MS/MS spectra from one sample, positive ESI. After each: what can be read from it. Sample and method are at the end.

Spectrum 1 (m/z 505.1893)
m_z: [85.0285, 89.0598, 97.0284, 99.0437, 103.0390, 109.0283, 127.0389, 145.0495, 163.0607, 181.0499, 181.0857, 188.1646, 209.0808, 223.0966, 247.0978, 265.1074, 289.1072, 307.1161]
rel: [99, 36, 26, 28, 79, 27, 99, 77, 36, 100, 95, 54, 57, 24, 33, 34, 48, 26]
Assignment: Neutral losses: C12H20O10 to 181.0857. Low-mass fragments fit 103.0390 C4H7O3+, 89.0598 C4H9O2+, 85.0285 C4H5O2+. Commonly read as 89.0598 (polyethylene glycol unit), though other structures fit. tR 1.8 min.

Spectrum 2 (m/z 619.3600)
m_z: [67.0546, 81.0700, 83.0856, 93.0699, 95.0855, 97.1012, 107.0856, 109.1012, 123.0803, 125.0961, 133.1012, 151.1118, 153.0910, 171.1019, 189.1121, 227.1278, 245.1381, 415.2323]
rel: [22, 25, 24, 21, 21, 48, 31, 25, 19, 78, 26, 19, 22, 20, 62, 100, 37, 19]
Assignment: Tentative formulas, best first: C31H56O10P+ 0.15; C38H51O7+ 0.13. Low-mass fragments fit 109.1012 C8H13+, 107.0856 C8H11+, 97.1012 C7H13+, 95.0855 C7H11+, 93.0699 C7H9+, 83.0856 C6H11+, 81.0700 C6H9+, 67.0546 C5H7+. tR 3.4 min.

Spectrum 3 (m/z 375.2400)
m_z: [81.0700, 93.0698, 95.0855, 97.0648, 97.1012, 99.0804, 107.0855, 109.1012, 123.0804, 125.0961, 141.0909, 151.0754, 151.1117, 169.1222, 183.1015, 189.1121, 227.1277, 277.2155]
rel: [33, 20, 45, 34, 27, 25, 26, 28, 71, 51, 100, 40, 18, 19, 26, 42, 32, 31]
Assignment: Tentative formulas, best first: C19H35O7+ 0.26. Low-mass fragments fit 109.1012 C8H13+, 107.0855 C8H11+, 97.1012 C7H13+, 95.0855 C7H11+, 93.0698 C7H9+, 81.0700 C6H9+. tR 3.2 min.

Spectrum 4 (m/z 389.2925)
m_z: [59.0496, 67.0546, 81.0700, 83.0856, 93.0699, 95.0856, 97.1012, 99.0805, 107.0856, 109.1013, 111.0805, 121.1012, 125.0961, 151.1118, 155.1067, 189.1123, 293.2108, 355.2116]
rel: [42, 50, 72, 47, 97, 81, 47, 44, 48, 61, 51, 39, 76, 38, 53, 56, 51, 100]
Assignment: Composition C21H41O6+; not identified further. (p = 0.93). tR 3.5 min.
Fragment ions: m/z 59.0496 C3H7O+; m/z 67.0546 C5H7+; m/z 81.0700 C6H9+; m/z 83.0856 C6H11+; m/z 93.0699 C7H9+; m/z 95.0856 C7H11+; m/z 97.1012 C7H13+; m/z 99.0805 C6H11O+; m/z 107.0856 C8H11+; m/z 109.1013 C8H13+; m/z 111.0805 C7H11O+; m/z 151.1118 C10H15O+; m/z 155.1067 C9H15O2+; m/z 189.1123 C9H17O4+; m/z 293.2108 C18H29O3+ (loss of C3H12O3)

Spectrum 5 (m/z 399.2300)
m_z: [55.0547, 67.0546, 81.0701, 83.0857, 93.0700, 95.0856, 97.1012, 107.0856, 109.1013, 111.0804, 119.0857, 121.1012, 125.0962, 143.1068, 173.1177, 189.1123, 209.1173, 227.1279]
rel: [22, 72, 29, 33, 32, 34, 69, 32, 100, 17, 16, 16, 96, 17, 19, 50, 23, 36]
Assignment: Tentative formulas, best first: C20H35N2O4S+ 0.14. Low-mass fragments fit 119.0857 C9H11+, 109.1013 C8H13+, 107.0856 C8H11+, 97.1012 C7H13+, 95.0856 C7H11+, 93.0700 C7H9+, 83.0857 C6H11+, 81.0701 C6H9+, 67.0546 C5H7+, 55.0547 C4H7+. tR 3.8 min.

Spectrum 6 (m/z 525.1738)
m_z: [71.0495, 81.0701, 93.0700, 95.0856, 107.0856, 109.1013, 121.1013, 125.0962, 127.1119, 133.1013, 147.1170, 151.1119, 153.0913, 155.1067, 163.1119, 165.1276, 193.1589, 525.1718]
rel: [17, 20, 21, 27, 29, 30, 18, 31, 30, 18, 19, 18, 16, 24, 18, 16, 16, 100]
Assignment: Ion C26H30NaO10+, likely [M+Na]+ of C26H30O10; structure open. This ion alone may not settle the call. (p = 0.73). tR 3.9 min.
Fragment ions: m/z 71.0495 C4H7O+; m/z 81.0701 C6H9+; m/z 93.0700 C7H9+; m/z 95.0856 C7H11+; m/z 107.0856 C8H11+; m/z 109.1013 C8H13+; m/z 127.1119 C8H15O+; m/z 147.1170 C11H15+; m/z 151.1119 C10H15O+; m/z 153.0913 C9H13O2+; m/z 155.1067 C9H15O2+; m/z 163.1119 C11H15O+; m/z 165.1276 C11H17O+; m/z 193.1589 C13H21O+; m/z 525.1718 C26H30NaO10+ (precursor)

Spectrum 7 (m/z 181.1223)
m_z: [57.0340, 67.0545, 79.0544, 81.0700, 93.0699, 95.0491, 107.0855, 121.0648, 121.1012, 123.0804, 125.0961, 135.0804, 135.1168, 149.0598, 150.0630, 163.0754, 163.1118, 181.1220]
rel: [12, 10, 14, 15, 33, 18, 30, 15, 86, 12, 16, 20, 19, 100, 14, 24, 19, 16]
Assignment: Composition C11H17O2+; not identified further. (p = 1.00). tR 1.8 min.
Fragment ions: m/z 57.0340 C3H5O+; m/z 67.0545 C5H7+; m/z 79.0544 C6H7+; m/z 81.0700 C6H9+; m/z 93.0699 C7H9+ (loss of C4H8O2); m/z 95.0491 C6H7O+ (loss of C5H10O); m/z 107.0855 C8H11+ (loss of C3H6O2); m/z 121.0648 C8H9O+ (loss of C3H8O); m/z 135.1168 C10H15+ (loss of CH2O2); m/z 163.1118 C11H15O+ (loss of H2O); m/z 181.1220 C11H17O2+ (precursor)

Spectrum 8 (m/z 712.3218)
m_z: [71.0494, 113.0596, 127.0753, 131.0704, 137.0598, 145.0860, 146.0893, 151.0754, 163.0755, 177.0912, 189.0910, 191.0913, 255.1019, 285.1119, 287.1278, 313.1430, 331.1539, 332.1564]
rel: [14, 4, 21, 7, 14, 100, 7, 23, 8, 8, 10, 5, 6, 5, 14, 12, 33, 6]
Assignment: Ion formula probably C34H50NO15+. (p = 0.77). tR 2.6 min.
Fragment ions: m/z 71.0494 C4H7O+; m/z 113.0596 C6H9O2+; m/z 127.0753 C7H11O2+; m/z 131.0704 C6H11O3+; m/z 137.0598 C8H9O2+; m/z 145.0860 C7H13O3+; m/z 151.0754 C9H11O2+; m/z 163.0755 C10H11O2+; m/z 177.0912 C11H13O2+; m/z 189.0910 C12H13O2+; m/z 191.0913 C8H15O5+; m/z 255.1019 C16H15O3+; m/z 285.1119 C17H17O4+; m/z 287.1278 C17H19O4+; m/z 313.1430 C19H21O4+; m/z 331.1539 C19H23O5+

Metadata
Sample origin: Homo sapiens
Acquired on: Q Exactive
This injection: material: oral cavity swab; time: day 2; extract: ethanol-water (9:1); method: C18 reverse phase, positive ESI, Q Exactive
Tags: SEED, untargeted metabolomics, fecal
Repository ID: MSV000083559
